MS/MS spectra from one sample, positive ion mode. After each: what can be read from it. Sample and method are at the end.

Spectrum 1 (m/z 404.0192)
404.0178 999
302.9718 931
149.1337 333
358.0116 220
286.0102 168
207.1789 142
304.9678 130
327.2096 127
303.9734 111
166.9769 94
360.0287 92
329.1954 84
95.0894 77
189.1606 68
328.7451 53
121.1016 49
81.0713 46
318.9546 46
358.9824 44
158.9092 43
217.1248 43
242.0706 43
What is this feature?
Precursor loses CH2O2 to 358.0116. By mass alone: 121.1016 C9H13+. No confident formula. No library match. Retention 5.2 min.

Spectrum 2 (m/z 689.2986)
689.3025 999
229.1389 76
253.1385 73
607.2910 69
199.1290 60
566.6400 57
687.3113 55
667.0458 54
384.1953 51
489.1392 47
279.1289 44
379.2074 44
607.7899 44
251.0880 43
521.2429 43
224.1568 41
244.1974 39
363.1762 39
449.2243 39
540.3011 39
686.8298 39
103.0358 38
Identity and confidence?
Best ion formula, uncertain: C30H50NaO16+. This ion alone may not settle the call. Retention 4.2 min.

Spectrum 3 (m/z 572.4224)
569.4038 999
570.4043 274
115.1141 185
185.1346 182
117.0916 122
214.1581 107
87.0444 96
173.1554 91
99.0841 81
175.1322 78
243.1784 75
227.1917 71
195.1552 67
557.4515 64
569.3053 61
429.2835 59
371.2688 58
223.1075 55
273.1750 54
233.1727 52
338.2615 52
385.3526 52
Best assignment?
By mass alone: 117.0916 C6H13O2+, 87.0444 C4H7O2+. No confident formula. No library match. Retention 8.6 min.

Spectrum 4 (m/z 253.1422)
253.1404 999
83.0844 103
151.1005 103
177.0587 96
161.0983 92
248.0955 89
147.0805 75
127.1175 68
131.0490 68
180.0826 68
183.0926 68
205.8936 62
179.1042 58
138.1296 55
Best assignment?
Best ion formula, uncertain: C12H22NaO4+. This ion alone may not settle the call. Retention 4.2 min.

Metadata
Sample origin: Homo sapiens
Instrument: maXis impact HD
Extract: 90% ethanol-water
Method: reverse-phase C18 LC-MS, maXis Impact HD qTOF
Material: stool (fecal swab)
Study: American Gut Phase 1 - Metabolomics
Repository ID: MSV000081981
